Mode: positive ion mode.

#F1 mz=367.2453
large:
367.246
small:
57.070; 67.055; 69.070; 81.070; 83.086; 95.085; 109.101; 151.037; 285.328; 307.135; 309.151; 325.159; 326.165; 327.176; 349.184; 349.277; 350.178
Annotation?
Tentative composition C19H36NaO5+. Another ion of the same compound would help confirm this. Retention 369 s.

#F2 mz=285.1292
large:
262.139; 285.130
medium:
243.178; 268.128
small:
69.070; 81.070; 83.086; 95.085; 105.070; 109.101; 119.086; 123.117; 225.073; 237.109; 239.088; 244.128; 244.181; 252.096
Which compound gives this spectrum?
Fragments with one fitting formula: 123.117 C9H15+, 119.086 C9H11+, 109.101 C8H13+, 105.070 C8H9+, 95.085 C7H11+, 83.086 C6H11+, 81.070 C6H9+, 69.070 C5H9+. Retention 327 s.

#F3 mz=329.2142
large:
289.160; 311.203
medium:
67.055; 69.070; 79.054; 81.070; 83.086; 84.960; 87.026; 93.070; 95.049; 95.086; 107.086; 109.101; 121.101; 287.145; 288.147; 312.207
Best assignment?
Neutral losses: H2O to 311.203. Fragments with one fitting formula: 121.101 C9H13+, 109.101 C8H13+, 107.086 C8H11+, 95.086 C7H11+, 95.049 C6H7O+, 93.070 C7H9+, 83.086 C6H11+, 81.070 C6H9+, 79.054 C6H7+, 69.070 C5H9+, 67.055 C5H7+. Retention 322 s.

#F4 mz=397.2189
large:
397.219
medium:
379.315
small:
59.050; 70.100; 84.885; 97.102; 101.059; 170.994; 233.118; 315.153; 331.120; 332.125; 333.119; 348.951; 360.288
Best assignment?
Fragments with one fitting formula: 101.059 C5H9O2+, 59.050 C3H7O+. Retention 314 s.

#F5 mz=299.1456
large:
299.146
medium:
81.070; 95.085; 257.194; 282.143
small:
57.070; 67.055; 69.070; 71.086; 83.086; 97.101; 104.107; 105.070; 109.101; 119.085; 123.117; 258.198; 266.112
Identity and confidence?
Fragments with one fitting formula: 123.117 C9H15+, 119.085 C9H11+, 109.101 C8H13+, 105.070 C8H9+, 104.107 C5H14NO+, 97.101 C7H13+, 95.085 C7H11+, 83.086 C6H11+, 81.070 C6H9+, 71.086 C5H11+, 69.070 C5H9+, 67.055 C5H7+, 57.070 C4H9+. Retention 349 s.

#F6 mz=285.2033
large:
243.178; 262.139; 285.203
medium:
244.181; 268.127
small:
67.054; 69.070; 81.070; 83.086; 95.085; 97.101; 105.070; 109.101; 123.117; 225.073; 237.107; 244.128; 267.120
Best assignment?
Ion formula C14H30NaO4+; adduct and structure open. Another ion of the same compound would help confirm this. Retention 326 s.

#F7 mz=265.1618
large:
265.162 [precursor]
medium:
163.058 [C10H11S+]; 177.073 [C11H13S+ (loss of C5H12O)]
small:
57.070 [C4H9+]; 67.055 [C5H7+]; 71.086 [C5H11+]; 81.070 [C6H9+]; 85.065 [C5H9O+]; 93.070 [C7H9+]; 95.086 [C7H11+]; 107.086 [C8H11+]; 109.101 [C8H13+]; 121.101 [C9H13+]; 149.042 [C9H9S+]; 151.058 [C9H11S+]; 191.089 [C12H15S+ (loss of C4H10O)]; 205.104 [C13H17S+ (loss of C3H8O)]; 248.159 [C16H24S+•]
Which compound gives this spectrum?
Tentative composition C16H25OS+. Retention 357 s.

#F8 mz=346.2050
large:
95.086 [C7H11+]; 109.101 [C8H13+]; 165.164 [C12H21+]
medium:
67.054 [C5H7+]; 69.070 [C5H9+]; 79.055 [C6H7+]; 81.070 [C6H9+]; 83.086 [C6H11+]; 97.065 [C6H9O+]; 119.085 [C9H11+]; 121.101 [C9H13+]; 189.163 [C14H21+]; 219.816; 346.202 [precursor]
Annotation?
Tentative composition C17H32NO4S+. Retention 298 s.

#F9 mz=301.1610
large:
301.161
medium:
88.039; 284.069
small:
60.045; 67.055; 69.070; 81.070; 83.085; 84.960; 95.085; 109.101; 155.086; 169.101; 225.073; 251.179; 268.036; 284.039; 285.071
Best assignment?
Fragments with one fitting formula: 169.101 C13H13+, 155.086 C12H11+, 109.101 C8H13+, 95.085 C7H11+, 88.039 C3H6NO2+, 83.085 C6H11+, 67.055 C5H7+, 60.045 C2H6NO+. Retention 332 s.

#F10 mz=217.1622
large:
217.162 [precursor]
medium:
69.070 [C5H9+]; 77.006 [C2H5OS+]
small:
55.055 [C4H7+]; 57.070 [C4H9+]; 62.990 [CH3OS+]; 71.086 [C5H11+]; 73.011 [C3H5S+]; 83.086 [C6H11+]; 85.101 [C6H13+]; 91.021 [C3H7OS+]; 97.101 [C7H13+]; 105.037 [C4H9OS+]; 111.117 [C8H15+]; 119.052 [C5H11OS+ (loss of C7H14)]; 134.954; 152.965; 176.096
Which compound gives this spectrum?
Tentative composition C12H25OS+. Retention 300 s.

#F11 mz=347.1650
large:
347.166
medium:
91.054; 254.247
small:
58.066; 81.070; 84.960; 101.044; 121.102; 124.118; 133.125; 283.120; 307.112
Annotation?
Fragments with one fitting formula: 121.102 C9H13+, 91.054 C7H7+, 81.070 C6H9+, 58.066 C3H8N+. Retention 340 s.

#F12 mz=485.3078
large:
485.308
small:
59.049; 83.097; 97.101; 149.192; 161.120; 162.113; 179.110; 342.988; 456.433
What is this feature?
Tentative composition C24H46NaO8+. Another ion of the same compound would help confirm this. Retention 313 s.

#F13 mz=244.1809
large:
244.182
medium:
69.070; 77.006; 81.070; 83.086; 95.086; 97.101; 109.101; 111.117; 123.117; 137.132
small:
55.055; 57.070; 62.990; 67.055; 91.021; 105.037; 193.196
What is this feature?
Candidate ion formulas, none certain: C15H22N3+, score 0.44. Fragments with one fitting formula: 137.132 C10H17+, 123.117 C9H15+, 111.117 C8H15+, 109.101 C8H13+, 97.101 C7H13+, 95.086 C7H11+, 83.086 C6H11+, 81.070 C6H9+, 69.070 C5H9+, 67.055 C5H7+, 57.070 C4H9+, 55.055 C4H7+. Retention 320 s.

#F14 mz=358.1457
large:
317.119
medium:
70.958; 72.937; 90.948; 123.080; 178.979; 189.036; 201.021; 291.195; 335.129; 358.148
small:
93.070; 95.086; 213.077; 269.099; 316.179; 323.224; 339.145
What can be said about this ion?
Fragments with one fitting formula: 123.080 C8H11O+, 95.086 C7H11+, 93.070 C7H9+. Retention 349 s.

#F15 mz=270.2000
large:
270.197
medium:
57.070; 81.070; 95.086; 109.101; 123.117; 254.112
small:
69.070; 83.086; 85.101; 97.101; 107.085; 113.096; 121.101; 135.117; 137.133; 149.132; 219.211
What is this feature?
Candidate ion formulas, none certain: C14H28N3S+, score 0.10. Fragments with one fitting formula: 149.132 C11H17+, 137.133 C10H17+, 135.117 C10H15+, 123.117 C9H15+, 121.101 C9H13+, 109.101 C8H13+, 107.085 C8H11+, 97.101 C7H13+, 95.086 C7H11+, 85.101 C6H13+, 83.086 C6H11+, 81.070 C6H9+, 69.070 C5H9+, 57.070 C4H9+. Retention 348 s.

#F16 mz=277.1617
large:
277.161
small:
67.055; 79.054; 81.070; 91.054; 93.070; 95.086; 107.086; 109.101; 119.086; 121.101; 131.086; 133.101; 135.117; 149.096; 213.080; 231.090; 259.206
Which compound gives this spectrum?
Fragments with one fitting formula: 149.096 C10H13O+, 135.117 C10H15+, 133.101 C10H13+, 131.086 C10H11+, 121.101 C9H13+, 119.086 C9H11+, 109.101 C8H13+, 107.086 C8H11+, 95.086 C7H11+, 93.070 C7H9+, 91.054 C7H7+, 81.070 C6H9+, 79.054 C6H7+, 67.055 C5H7+. Retention 313 s.

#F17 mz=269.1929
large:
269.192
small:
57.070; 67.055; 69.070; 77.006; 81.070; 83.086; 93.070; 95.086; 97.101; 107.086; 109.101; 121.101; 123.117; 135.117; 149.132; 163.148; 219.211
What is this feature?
Candidate ion formulas, none certain: C16H29OS+, score 0.48. Fragments with one fitting formula: 163.148 C12H19+, 149.132 C11H17+, 135.117 C10H15+, 123.117 C9H15+, 121.101 C9H13+, 109.101 C8H13+, 107.086 C8H11+, 97.101 C7H13+, 95.086 C7H11+, 93.070 C7H9+, 83.086 C6H11+, 81.070 C6H9+, 69.070 C5H9+, 67.055 C5H7+, 57.070 C4H9+. Retention 378 s.

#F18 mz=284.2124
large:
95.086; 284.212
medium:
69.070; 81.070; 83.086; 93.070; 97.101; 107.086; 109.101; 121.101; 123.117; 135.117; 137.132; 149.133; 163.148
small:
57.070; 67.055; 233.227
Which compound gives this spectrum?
Candidate ion formulas, none certain: C18H26N3+, score 0.24. Fragments with one fitting formula: 163.148 C12H19+, 149.133 C11H17+, 137.132 C10H17+, 135.117 C10H15+, 123.117 C9H15+, 121.101 C9H13+, 109.101 C8H13+, 107.086 C8H11+, 97.101 C7H13+, 95.086 C7H11+, 93.070 C7H9+, 83.086 C6H11+, 81.070 C6H9+, 69.070 C5H9+, 67.055 C5H7+, 57.070 C4H9+. Retention 379 s.

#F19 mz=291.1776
large:
291.177 [precursor]
small:
55.055 [C4H7+]; 69.070 [C5H9+]; 81.070 [C6H9+]; 83.086 [C6H11+]; 95.086 [C7H11+]; 109.101 [C8H13+]; 149.042 [C9H9S+]; 161.042 [C10H9S+]; 163.057 [C10H11S+]; 175.057 [C11H11S+]; 177.074 [C11H13S+]; 189.073 [C12H13S+]; 203.089 [C13H15S+ (loss of C5H12O)]; 217.105 [C14H17S+ (loss of C4H10O)]; 227.095; 231.120 [C15H19S+ (loss of C3H8O)]; 274.175 [C18H26S+•]
What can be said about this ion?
Tentative composition C18H27OS+. Retention 389 s.

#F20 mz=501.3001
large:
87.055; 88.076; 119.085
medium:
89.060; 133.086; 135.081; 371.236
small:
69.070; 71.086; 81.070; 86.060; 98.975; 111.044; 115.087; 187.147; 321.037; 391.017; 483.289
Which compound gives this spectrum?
Candidate ion formulas, none certain: C25H45N2O6S+, score 0.12. Fragments with one fitting formula: 135.081 C9H11O+, 133.086 C6H13O3+, 119.085 C9H11+, 115.087 C5H11N2O+, 111.044 C6H7O2+, 89.060 C4H9O2+, 88.076 C4H10NO+, 87.055 C3H7N2O+, 71.086 C5H11+. Retention 333 s.

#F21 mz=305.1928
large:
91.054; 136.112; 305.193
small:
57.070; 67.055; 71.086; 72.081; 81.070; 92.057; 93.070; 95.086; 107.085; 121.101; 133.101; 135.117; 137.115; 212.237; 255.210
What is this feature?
Fragments with one fitting formula: 136.112 C9H14N+, 135.117 C10H15+, 133.101 C10H13+, 121.101 C9H13+, 107.085 C8H11+, 95.086 C7H11+, 93.070 C7H9+, 91.054 C7H7+, 81.070 C6H9+, 72.081 C4H10N+, 71.086 C5H11+, 67.055 C5H7+, 57.070 C4H9+. Retention 361 s.

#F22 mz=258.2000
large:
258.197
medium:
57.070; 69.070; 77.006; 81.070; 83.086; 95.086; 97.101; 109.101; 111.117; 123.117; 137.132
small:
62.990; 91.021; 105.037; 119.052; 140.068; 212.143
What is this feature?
Candidate ion formulas, none certain: C13H28N3S+, score 0.16. Fragments with one fitting formula: 137.132 C10H17+, 123.117 C9H15+, 111.117 C8H15+, 109.101 C8H13+, 97.101 C7H13+, 95.086 C7H11+, 83.086 C6H11+, 81.070 C6H9+, 69.070 C5H9+, 57.070 C4H9+. Retention 351 s.

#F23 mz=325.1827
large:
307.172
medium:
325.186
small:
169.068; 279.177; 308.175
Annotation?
Candidate ion formulas, none certain: C18H29O3S+, score 0.47. Neutral losses: H2O to 307.172, CH2O2 to 279.177. Retention 337 s.

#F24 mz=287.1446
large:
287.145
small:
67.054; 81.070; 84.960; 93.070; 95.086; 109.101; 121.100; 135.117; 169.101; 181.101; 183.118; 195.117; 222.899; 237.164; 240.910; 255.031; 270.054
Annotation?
Fragments with one fitting formula: 169.101 C13H13+, 135.117 C10H15+, 109.101 C8H13+, 95.086 C7H11+, 93.070 C7H9+, 81.070 C6H9+, 67.054 C5H7+. Retention 315 s.

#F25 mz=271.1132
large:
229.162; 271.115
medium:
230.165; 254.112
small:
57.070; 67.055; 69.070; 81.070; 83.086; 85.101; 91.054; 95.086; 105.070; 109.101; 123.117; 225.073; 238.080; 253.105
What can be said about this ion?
Fragments with one fitting formula: 109.101 C8H13+, 95.086 C7H11+, 91.054 C7H7+, 83.086 C6H11+, 81.070 C6H9+, 69.070 C5H9+, 67.055 C5H7+, 57.070 C4H9+. Retention 307 s.

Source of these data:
Species: Mus musculus
Instrument: Q Exactive
Extract: methanol-water (4:1)
Treatment: sleep deprivation
Method: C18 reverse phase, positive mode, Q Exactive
Material: serum
Strain: C57BL/6N
Project: ONR Primary - plasma
Tags: sleep, GNPS, plasma, metabolomics
